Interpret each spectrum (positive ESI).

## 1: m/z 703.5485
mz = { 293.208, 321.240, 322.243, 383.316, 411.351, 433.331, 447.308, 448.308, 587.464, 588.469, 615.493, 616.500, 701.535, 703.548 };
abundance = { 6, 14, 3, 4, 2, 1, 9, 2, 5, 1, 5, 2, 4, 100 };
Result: Ion formula probably C41H76NaO7+. Retention 725 s.
Peak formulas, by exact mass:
  703.548: C41H76NaO7+ precursor
  615.493: C37H68NaO5+
  587.464: C35H64NaO5+
  447.308: C25H44NaO5+
  383.316: C23H43O4+
  293.208: C16H30NaO3+

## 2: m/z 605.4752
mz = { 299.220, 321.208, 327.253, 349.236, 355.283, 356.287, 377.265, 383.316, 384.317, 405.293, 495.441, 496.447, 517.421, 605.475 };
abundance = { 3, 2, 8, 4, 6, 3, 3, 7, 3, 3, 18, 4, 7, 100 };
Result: Ion formula probably C35H66NaO6+. Retention 745 s.
Peak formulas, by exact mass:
  605.475: C35H66NaO6+ precursor
  383.316: C23H43O4+
  377.265: C21H38NaO4+
  349.236: C19H34NaO4+
  327.253: C19H35O4+
  321.208: C19H29O4+

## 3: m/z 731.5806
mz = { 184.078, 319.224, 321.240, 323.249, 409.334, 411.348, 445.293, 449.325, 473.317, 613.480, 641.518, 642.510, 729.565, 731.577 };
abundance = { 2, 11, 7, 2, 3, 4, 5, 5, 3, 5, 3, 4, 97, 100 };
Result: Formula candidates: C40H79N2O9+ (91% of fragment height). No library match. Retention 742 s.

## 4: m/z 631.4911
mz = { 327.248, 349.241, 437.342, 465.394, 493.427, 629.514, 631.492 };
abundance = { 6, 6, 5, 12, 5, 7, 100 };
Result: C37H68NaO6+; most likely C37H68O6 as [M+Na]+. No structure assigned. Retention 736 s.

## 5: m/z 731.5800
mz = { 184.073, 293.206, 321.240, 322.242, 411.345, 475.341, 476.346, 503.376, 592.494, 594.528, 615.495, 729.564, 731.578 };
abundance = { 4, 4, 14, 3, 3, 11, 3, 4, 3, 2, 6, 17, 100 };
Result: Ion formula probably C43H80NaO7+. Retention 761 s.
Peak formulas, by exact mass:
  731.578: C43H80NaO7+ precursor
  615.495: C37H68NaO5+
  475.341: C27H48NaO5+
  184.073: C9H12O4+•

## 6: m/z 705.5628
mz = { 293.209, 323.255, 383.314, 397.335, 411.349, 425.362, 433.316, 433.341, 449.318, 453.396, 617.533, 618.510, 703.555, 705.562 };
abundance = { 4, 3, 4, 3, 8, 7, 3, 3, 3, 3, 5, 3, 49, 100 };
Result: Ion formula probably C41H78NaO7+. A better scan would help confirm this. Retention 738 s.

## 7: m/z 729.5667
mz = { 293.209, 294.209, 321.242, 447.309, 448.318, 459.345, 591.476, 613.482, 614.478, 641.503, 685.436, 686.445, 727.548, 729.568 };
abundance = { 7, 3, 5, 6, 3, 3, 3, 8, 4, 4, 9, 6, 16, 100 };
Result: Ion formula probably C43H78NaO7+. Retention 724 s.

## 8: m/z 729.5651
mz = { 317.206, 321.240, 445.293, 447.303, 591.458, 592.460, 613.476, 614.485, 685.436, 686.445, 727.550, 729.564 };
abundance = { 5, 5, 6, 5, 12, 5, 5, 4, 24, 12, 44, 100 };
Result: Ion formula probably C43H78NaO7+. A better scan would help confirm this. Retention 722 s.

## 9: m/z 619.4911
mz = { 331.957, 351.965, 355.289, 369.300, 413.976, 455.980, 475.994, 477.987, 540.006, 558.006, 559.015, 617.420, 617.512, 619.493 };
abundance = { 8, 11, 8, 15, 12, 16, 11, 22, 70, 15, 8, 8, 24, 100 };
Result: Ion formula probably C36H68NaO6+. A better scan would help confirm this. Much of the strong signal is not assigned to this ion. Retention 759 s.

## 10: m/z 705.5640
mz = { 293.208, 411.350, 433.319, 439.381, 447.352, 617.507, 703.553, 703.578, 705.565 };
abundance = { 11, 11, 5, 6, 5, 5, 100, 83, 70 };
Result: Ion formula probably C41H78NaO7+. A better scan would help confirm this. Retention 740 s.

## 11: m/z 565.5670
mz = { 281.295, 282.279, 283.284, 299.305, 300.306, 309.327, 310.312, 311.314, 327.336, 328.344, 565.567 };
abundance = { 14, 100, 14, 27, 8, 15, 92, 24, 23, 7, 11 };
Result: [M+H]+ of C36H72N2O2; a weak lead is N-[2-(hexadecanoylamino)ethyl]octadecanamide, CCCCCCCCCCCCCCCCCC(=O)NCCNC(=O)CCCCCCCCCCCCCCC or something close to it. Likely class: Fatty Acyls. Retention 784 s.
Candidates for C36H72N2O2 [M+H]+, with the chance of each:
  56% N-[2-(hexadecanoylamino)ethyl]octadecanamide, CCCCCCCCCCCCCCCCCC(=O)NCCNC(=O)CCCCCCCCCCCCCCC
  44% something else
Peak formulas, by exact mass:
  565.567: C36H73N2O2+ precursor
  327.336: C20H43N2O+
  309.327: C20H41N2+
  299.305: C18H39N2O+
  282.279: C18H36NO+
  281.295: C18H37N2+

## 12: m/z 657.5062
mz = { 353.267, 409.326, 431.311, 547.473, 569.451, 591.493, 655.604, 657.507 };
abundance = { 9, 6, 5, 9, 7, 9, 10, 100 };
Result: The ion is C39H70NaO6+. Likely class: Glycerolipids. A better scan would help confirm this. Retention 746 s.
Peak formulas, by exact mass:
  657.507: C39H70NaO6+ precursor
  591.493: C35H68NaO5+
  569.451: C35H62NaO4+
  547.473: C35H63O4+
  431.311: C25H44NaO4+
  409.326: C23H46NaO4+

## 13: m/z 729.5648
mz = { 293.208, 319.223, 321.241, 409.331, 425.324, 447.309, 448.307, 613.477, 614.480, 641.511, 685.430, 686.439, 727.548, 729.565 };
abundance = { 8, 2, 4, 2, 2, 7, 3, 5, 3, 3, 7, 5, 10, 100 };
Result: Ion formula probably C43H78NaO7+. Retention 725 s.
Peak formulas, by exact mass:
  729.565: C43H78NaO7+ precursor
  613.477: C37H66NaO5+
  319.223: C18H32NaO3+
  293.208: C16H30NaO3+

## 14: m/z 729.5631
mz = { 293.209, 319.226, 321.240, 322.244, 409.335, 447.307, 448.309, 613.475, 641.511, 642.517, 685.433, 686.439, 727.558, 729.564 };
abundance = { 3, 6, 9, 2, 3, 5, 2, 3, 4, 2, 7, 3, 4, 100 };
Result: Ion formula probably C43H78NaO7+. Retention 730 s.
Peak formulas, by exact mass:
  642.517: C39H71NaO5+•
  447.307: C25H44NaO5+
  321.240: C18H34NaO3+
  293.209: C16H30NaO3+

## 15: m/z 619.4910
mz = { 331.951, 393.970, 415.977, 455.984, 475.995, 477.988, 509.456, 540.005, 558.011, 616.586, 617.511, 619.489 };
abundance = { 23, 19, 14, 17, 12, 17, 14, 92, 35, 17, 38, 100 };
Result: The ion is C36H68NaO6+. A better scan would help confirm this. Much of the strong signal is not assigned to this ion. Retention 763 s.

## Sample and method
Source given for the study: food metagenome
Mass spectrometer: maXis
Study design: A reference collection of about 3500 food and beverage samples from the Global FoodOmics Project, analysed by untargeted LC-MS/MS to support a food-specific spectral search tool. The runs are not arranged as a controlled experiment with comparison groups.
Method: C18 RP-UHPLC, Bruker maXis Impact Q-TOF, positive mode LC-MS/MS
Extract: ethanol
Material: food and beverage
Study: Global Foodomics dataset 3500
